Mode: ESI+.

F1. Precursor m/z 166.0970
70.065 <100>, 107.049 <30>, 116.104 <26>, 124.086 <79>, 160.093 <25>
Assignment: Likely formula C8H11N3O ([M+H]+, ion C8H12N3O+). Elutes at 3.9 min. Energy setting: 35.

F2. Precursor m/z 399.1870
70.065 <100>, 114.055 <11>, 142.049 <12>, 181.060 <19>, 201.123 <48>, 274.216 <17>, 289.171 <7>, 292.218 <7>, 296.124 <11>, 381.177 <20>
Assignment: Likely formula C17H26N4O7 ([M+H]+, ion C17H27N4O7+). Likely class: Polypeptides. A better scan would help confirm this. Elutes at 3.9 min. Energy setting: 35.

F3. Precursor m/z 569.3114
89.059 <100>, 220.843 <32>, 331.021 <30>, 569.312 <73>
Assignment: Likely dodecaethylene glycol, OCCOCCOCCOCCOCCOCCOCCOCCOCCOCCOCCOCCO (C24H50O13, [M+Na]+). A better scan would help confirm this. Elutes at 3.9 min. Energy setting: 35.
Candidates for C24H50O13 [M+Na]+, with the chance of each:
  dodecaethylene glycol, OCCOCCOCCOCCOCCOCCOCCOCCOCCOCCOCCOCCO 79%
  not listed 21%

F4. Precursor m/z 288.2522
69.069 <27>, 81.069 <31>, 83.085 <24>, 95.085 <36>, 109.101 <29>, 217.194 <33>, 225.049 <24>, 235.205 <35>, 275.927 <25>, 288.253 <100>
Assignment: Ion formula probably C16H34NO3+. Elutes at 3.9 min. Energy setting: 35.

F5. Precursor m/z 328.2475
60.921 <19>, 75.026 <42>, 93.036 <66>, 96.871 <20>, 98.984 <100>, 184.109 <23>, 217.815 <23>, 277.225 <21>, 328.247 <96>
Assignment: Ion formula probably C18H34NO4+. A better scan would help confirm this. Much of the strong signal is not assigned to this ion. Elutes at 3.9 min. Energy setting: 35.

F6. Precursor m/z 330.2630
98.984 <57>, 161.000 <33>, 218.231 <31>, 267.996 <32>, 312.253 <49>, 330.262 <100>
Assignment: Ion formula probably C18H36NO4+. Elutes at 3.9 min. Energy setting: 35.

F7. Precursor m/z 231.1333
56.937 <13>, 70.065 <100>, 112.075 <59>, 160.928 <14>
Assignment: Ion formula probably C10H19N2O4+. Likely class: Carboxylic acids and derivatives. Elutes at 3.9 min. Energy setting: 35.
Candidates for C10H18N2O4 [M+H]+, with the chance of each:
  1-acetyl-N-(2-hydroxypropoxy)pyrrolidine-2-carboxamide, CC(=O)N1CCCC1C(=O)NOCC(C)O 14%
  not listed 86%

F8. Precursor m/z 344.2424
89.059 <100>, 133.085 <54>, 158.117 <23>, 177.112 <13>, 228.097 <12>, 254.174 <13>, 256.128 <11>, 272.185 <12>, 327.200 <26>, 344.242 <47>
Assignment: Ion formula probably C18H34NO5+. The call may need more than this one scan. The spectrum may be mixed. Elutes at 3.9 min. Energy setting: 35.

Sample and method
Organism: Homo sapiens
MS platform: Obitrap ID-X Tribrid
Sample metadata: decomposition stage: Skeletonised; method: HILIC, positive ESI, metabolomics; clinical group: deceased body donor; material: tibial bone; time: 872 days post-mortem
Dataset: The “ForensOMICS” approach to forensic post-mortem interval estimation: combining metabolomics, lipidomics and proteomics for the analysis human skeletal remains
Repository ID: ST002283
